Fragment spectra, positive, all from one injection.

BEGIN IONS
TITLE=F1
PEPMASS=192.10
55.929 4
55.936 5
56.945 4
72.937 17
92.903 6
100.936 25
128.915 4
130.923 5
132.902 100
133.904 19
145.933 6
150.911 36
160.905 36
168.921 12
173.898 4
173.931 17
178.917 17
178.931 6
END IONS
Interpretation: Likely inorganic or metal-containing ion. RT 0.7 min.

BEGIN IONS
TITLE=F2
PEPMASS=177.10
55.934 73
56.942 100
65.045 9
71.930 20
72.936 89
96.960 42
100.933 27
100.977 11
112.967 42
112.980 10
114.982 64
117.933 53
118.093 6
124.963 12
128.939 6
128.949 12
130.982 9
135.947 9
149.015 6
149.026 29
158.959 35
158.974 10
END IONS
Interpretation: Likely inorganic or metal-containing ion. RT 0.7 min.

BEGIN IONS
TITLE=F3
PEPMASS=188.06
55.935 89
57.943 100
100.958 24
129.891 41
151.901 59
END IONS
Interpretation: Likely inorganic or metal-containing ion. A better scan would help confirm this. RT 0.7 min.

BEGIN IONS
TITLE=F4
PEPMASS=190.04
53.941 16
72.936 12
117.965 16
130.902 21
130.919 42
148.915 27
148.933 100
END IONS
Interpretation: Likely inorganic or metal-containing ion. RT 0.7 min.

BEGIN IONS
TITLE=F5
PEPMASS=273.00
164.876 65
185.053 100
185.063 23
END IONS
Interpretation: Likely inorganic or metal-containing ion. A better scan would help confirm this. RT 0.7 min.

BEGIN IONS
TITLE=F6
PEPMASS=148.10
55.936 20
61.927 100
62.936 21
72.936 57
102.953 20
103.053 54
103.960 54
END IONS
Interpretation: Likely inorganic or metal-containing ion. A better scan would help confirm this. RT 0.7 min.

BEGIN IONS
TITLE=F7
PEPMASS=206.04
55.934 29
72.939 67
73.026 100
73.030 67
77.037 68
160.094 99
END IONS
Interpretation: Likely inorganic or metal-containing ion. A better scan would help confirm this. RT 0.7 min.

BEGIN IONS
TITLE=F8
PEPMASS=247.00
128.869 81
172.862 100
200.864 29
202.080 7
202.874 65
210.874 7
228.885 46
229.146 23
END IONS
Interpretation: Likely inorganic or metal-containing ion. RT 0.7 min.

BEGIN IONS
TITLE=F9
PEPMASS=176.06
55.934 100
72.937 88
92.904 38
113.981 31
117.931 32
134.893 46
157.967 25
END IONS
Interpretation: Likely inorganic or metal-containing ion. RT 0.7 min.

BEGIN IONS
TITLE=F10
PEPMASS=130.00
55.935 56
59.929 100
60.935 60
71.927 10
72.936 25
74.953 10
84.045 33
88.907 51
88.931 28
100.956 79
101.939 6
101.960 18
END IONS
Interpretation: Likely inorganic or metal-containing ion. RT 0.7 min.

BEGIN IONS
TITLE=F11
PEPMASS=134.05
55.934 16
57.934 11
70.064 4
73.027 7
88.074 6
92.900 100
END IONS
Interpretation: Likely inorganic or metal-containing ion. A better scan would help confirm this. RT 0.7 min.

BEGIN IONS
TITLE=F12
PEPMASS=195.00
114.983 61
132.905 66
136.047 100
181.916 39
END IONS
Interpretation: Likely inorganic or metal-containing ion. RT 0.7 min.

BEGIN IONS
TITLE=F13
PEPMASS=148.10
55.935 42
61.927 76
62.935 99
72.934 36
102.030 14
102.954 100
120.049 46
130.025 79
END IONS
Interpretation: Likely inorganic or metal-containing ion. A better scan would help confirm this. RT 0.7 min.

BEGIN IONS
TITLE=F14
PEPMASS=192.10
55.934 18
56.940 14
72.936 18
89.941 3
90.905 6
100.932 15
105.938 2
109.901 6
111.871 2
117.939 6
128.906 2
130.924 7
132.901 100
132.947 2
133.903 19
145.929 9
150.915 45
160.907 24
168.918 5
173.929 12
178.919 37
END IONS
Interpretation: Likely inorganic or metal-containing ion. RT 0.7 min.

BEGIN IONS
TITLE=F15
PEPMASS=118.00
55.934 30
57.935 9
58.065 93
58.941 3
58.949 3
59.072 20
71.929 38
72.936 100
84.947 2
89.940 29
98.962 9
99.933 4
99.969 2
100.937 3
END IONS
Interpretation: Likely inorganic or metal-containing ion. RT 0.7 min.

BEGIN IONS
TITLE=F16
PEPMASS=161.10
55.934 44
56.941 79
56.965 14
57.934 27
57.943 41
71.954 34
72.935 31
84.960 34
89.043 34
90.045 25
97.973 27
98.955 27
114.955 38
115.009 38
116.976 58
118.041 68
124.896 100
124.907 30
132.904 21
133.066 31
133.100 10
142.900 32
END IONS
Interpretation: Likely inorganic or metal-containing ion. A better scan would help confirm this. RT 0.7 min.

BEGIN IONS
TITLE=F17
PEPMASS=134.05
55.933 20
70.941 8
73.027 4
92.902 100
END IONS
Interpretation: Likely inorganic or metal-containing ion. RT 0.7 min.

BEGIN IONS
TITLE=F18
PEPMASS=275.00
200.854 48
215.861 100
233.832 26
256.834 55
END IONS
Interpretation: Likely inorganic or metal-containing ion. A better scan would help confirm this. RT 0.7 min.

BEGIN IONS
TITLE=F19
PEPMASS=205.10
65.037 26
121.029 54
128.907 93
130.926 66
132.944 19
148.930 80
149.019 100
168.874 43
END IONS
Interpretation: Likely inorganic or metal-containing ion. A better scan would help confirm this. RT 0.7 min.

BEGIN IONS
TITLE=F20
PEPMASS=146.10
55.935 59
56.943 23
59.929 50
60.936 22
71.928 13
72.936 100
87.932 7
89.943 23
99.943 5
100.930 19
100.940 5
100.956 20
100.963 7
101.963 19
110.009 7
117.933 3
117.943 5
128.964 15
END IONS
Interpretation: Likely inorganic or metal-containing ion. RT 0.7 min.

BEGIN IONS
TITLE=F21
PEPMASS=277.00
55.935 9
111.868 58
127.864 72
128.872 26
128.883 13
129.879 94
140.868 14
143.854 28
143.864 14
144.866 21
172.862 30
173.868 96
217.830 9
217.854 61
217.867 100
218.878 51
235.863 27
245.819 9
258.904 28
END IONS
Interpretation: Likely inorganic or metal-containing ion. RT 0.7 min.

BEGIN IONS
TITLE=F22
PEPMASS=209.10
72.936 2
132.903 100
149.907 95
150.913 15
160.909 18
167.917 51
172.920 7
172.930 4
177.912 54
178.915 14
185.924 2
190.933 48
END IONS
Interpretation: Likely inorganic or metal-containing ion. RT 0.7 min.

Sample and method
Species: Mus musculus
Acquired on: ABI Sciex 5600 TripleTOF
Material: serum
Genotype: Ahr heterozygous (Ahr+/-)
Treatment: none (chow diet)
Sample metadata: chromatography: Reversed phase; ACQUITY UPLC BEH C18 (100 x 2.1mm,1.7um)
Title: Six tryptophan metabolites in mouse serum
